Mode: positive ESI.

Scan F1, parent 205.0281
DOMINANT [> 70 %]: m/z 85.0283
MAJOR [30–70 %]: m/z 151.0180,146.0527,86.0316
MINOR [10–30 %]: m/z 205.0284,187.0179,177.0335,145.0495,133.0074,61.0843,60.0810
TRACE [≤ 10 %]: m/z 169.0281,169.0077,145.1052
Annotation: Losses from the precursor: H2O to 187.0179, CO to 177.0335. Small ions: 145.0495 C6H9O4+, 85.0283 C4H5O2+. Often a marker: 85.0283 (the acylcarnitine marker); isomers are possible. Formula: undetermined. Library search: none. Elutes at 163 s.

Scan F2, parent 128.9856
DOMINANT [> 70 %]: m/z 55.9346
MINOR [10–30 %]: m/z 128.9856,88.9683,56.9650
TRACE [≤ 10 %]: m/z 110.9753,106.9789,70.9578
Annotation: Reads as inorganic or metal-containing ion. (p = 0.80). Elutes at 164 s.

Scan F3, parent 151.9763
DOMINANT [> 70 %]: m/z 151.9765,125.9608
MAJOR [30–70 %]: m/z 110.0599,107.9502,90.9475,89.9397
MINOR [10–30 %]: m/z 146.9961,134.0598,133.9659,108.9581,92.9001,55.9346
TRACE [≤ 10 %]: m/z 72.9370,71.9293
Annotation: Reads as inorganic or metal-containing ion. (p = 0.80). Elutes at 164 s.

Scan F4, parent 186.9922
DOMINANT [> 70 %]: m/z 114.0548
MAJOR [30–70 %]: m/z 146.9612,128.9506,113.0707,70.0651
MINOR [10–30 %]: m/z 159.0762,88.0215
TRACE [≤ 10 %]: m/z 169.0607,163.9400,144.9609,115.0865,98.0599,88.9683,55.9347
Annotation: Formula: undetermined. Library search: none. Elutes at 164 s.

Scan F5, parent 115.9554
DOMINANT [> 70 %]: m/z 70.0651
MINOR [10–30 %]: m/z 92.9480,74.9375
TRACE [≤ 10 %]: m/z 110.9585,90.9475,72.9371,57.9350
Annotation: Reads as inorganic or metal-containing ion. (p = 0.80). Elutes at 164 s.

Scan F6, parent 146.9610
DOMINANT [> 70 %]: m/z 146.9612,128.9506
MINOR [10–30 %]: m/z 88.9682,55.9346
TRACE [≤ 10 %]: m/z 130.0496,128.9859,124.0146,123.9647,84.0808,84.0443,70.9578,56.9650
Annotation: Reads as inorganic or metal-containing ion. (p = 0.80). Elutes at 167 s.

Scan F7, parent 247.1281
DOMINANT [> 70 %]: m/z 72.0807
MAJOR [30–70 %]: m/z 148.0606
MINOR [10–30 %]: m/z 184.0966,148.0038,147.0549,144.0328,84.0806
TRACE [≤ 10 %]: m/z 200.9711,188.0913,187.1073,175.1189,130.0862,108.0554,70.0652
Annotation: Small ions: 130.0862 C6H12NO2+, 108.0554 C5H6N3+, 84.0806 C5H10N+, 72.0807 C4H10N+. Often a marker: 84.0806 (lysine or pipecolate immonium); isomers are possible. Formula candidates: C10H19N2O5+ 0.42. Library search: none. Elutes at 169 s.

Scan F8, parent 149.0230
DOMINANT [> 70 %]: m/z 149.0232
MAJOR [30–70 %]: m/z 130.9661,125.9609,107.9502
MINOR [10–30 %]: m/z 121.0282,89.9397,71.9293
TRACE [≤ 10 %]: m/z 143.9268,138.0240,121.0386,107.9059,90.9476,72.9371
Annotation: Reads as inorganic or metal-containing ion. (p = 0.80). Elutes at 170 s.

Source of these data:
Species: Homo sapiens
Sample metadata: method: LC-MS/MS positive, data-dependent MS2 setting IE2; material: serum
Data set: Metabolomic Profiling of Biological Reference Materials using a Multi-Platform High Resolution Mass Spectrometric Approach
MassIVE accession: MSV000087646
